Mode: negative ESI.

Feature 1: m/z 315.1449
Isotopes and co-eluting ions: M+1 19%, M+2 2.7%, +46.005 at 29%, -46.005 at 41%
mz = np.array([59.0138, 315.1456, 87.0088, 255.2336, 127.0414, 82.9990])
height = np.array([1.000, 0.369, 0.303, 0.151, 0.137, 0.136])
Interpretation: Ion formula C15H23O7-; adduct and structure open. This scan alone may not settle the call. (p = 0.93). RT = 18.0 min Collision energy 30.

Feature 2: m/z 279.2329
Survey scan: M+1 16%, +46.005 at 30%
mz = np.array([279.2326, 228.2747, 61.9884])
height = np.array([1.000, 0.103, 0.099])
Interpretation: Best ion formula, uncertain: C18H31O2-. This ion alone may not settle the call. RT = 18.0 min Collision energy 30.

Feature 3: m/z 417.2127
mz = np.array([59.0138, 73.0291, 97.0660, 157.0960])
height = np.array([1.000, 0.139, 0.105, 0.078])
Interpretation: Peaks explained: 97.0660 C6H9O-, 73.0291 C3H5O2-, 59.0138 C2H3O2-. Best ion formula, uncertain: C20H33O9-. (p = 0.80) The spectrum may be mixed. RT = 18.0 min Collision energy 30.

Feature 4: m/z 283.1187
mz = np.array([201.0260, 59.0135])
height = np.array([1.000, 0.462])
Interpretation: Best ion formula, uncertain: C14H19O6-. This scan alone may not settle the call. The spectrum may be mixed. RT = 18.0 min Collision energy 30.

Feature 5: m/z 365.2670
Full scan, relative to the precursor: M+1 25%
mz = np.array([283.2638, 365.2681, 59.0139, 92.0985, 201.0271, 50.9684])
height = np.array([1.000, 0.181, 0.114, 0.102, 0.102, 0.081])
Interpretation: Tentative formulas, best first: C20H36F3O2- 0.13. RT = 18.0 min Collision energy 30.

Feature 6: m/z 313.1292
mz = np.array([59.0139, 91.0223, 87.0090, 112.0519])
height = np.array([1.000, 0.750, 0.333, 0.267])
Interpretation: Best ion formula, uncertain: C15H21O7-. This ion alone may not settle the call. (p = 0.79) The spectrum may be mixed. RT = 18.0 min Collision energy 30.

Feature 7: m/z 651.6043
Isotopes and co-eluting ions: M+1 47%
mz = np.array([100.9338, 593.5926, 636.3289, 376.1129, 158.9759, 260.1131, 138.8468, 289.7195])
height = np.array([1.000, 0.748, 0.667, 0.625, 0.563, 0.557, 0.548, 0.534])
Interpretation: Reads as inorganic or metal-containing ion. (p = 0.65). RT = 18.0 min Collision energy 30.

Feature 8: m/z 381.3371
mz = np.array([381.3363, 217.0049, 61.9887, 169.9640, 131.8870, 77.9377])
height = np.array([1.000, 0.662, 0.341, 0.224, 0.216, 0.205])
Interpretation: Best ion formula, uncertain: C24H45O3-. This scan alone may not settle the call. Some main peaks are unassigned, so the spectrum may be mixed. The spectrum may be mixed. RT = 18.0 min Collision energy 30.

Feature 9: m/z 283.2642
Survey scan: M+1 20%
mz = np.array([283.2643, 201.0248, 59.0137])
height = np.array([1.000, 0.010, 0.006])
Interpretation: Ion formula C18H35O2-; adduct and structure open. May be an in-source fragment. RT = 18.0 min Collision energy 30.

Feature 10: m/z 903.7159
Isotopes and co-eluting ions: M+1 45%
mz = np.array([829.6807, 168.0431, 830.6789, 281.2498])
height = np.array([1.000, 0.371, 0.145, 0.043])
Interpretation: Tentatively the lipid SM 43:1;O3 (C48H97N2O7P, [M+CH3COO]-). (p = 0.67). RT = 18.0 min Collision energy 30.

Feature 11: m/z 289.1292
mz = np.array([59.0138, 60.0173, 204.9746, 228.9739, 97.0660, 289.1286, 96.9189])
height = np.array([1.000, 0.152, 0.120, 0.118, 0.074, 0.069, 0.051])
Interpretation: Best ion formula, uncertain: C13H21O7-. This scan alone may not settle the call. (p = 0.79) The spectrum may be mixed. RT = 18.0 min Collision energy 30.

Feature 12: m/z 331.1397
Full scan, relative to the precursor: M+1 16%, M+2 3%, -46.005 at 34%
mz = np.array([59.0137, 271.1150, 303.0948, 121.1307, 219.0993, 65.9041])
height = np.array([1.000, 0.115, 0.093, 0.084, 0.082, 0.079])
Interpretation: Best ion formula, uncertain: C15H23O8-. (p = 0.75). RT = 18.0 min Collision energy 30.

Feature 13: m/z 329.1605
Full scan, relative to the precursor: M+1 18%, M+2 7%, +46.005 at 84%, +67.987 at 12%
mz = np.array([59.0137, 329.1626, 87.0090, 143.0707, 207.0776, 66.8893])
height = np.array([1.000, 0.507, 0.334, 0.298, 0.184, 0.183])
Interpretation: Tentative formulas, best first: C16H25O7- 0.77; C17H21N4O3- 0.10. If C16H25O7-: fragment formulas: 143.0707 C7H11O3-, 87.0090 C3H3O3-, 59.0137 C2H3O2-. RT = 18.0 min Collision energy 30.

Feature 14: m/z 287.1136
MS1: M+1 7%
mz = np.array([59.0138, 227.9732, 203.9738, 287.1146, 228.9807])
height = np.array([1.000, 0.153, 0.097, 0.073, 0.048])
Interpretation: Best ion formula, uncertain: C13H19O7-. (p = 0.56). RT = 18.0 min Collision energy 30.

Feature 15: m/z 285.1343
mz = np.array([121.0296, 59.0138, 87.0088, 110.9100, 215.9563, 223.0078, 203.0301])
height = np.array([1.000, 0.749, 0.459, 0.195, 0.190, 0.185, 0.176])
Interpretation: Ion formula C14H21O6-; adduct and structure open. This scan alone may not settle the call. (p = 0.97) The spectrum may be mixed. RT = 18.0 min Collision energy 30.

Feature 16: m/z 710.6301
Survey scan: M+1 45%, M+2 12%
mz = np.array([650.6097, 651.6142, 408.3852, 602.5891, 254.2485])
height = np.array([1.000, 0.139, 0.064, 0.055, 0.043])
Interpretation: Peaks explained: 650.6097 C41H80NO4-, 408.3852 C26H50NO2-. Tentatively the lipid Cer 41:1;O3 (C41H81NO4, [M+CH3COO]-). (p = 0.54). RT = 18.0 min Collision energy 30.

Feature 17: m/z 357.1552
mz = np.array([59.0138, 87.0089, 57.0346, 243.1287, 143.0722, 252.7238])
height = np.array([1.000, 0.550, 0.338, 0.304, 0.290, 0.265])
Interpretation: Ion formula C17H25O8-; adduct and structure open. This scan alone may not settle the call. (p = 0.94) The spectrum may be mixed. RT = 18.0 min Collision energy 30.

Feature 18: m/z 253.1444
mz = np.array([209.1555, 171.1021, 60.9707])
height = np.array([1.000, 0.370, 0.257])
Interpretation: Assigned ions: 209.1555 C13H21O2-, 171.1021 C9H15O3-. Ion C14H21O4-, likely [M-H]- of C14H22O4; structure open. (p = 0.78) The spectrum may be mixed. RT = 18.0 min Collision energy 30.
Possible structures for C14H22O4 [M-H]- (probability): 0.26 C=C1C(=O)OC(CCCCCCCC)C1C(=O)O; 0.05 4-methyl-2-octyl-5-oxo-2H-furan-3-carboxylic acid, CCCCCCCCC1OC(=O)C(C)=C1C(=O)O; 0.69 not listed

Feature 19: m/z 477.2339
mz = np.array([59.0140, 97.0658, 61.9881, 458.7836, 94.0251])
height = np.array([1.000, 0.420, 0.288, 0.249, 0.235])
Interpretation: Ion formula C22H37O11-; adduct and structure open. This scan alone may not settle the call. (p = 0.94) The spectrum may be mixed. RT = 18.0 min Collision energy 30.

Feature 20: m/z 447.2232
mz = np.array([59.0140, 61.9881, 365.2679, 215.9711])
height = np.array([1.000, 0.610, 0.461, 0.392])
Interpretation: Best ion formula, uncertain: C21H35O10-. This scan alone may not settle the call. Some main peaks are unassigned, so the spectrum may be mixed. The spectrum may be mixed. RT = 18.0 min Collision energy 30.

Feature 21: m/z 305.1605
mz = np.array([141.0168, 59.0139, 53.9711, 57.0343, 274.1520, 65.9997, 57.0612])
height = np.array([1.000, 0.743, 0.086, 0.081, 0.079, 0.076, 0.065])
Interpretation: Best ion formula, uncertain: C14H25O7-. This scan alone may not settle the call. Some main peaks are unassigned, so the spectrum may be mixed. The spectrum may be mixed. RT = 18.0 min Collision energy 30.

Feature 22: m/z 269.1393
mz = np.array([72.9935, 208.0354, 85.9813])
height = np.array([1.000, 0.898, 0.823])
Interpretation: Best ion formula, uncertain: C14H21O5-. This scan alone may not settle the call. The spectrum may be mixed. RT = 18.0 min Collision energy 30.

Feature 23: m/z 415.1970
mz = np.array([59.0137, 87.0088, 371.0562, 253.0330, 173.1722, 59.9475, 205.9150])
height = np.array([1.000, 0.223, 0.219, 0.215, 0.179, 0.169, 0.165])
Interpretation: Best ion formula, uncertain: C20H31O9-. This scan alone may not settle the call. (p = 0.83) The spectrum may be mixed. RT = 18.0 min Collision energy 30.

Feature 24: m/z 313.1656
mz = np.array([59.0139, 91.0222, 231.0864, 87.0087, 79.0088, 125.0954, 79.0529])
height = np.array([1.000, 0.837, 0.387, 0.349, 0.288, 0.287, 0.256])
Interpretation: Best ion formula, uncertain: C16H25O6-. This scan alone may not settle the call. The spectrum may be mixed. RT = 18.0 min Collision energy 30.

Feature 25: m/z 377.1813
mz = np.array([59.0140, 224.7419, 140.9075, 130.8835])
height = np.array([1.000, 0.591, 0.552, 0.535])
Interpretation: Best ion formula, uncertain: C17H29O9-. Some main peaks are unassigned, so the spectrum may be mixed. The spectrum may be mixed. RT = 18.1 min Collision energy 30.

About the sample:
Organism or sample type: Caenorhabditis elegans
Mass spectrometer: Thermo Orbitrap ID-X Tribrid
Preparation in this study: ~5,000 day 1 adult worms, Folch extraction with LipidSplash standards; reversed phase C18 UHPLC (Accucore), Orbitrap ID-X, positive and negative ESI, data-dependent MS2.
Run details: genotype: osm-8(dr170) mutant; method: negative mode lipidomics, C18; material: whole worms (day 1 adults); medium: NGM plates with OP50, 51 mM NaCl; time: day 1 adult
Study: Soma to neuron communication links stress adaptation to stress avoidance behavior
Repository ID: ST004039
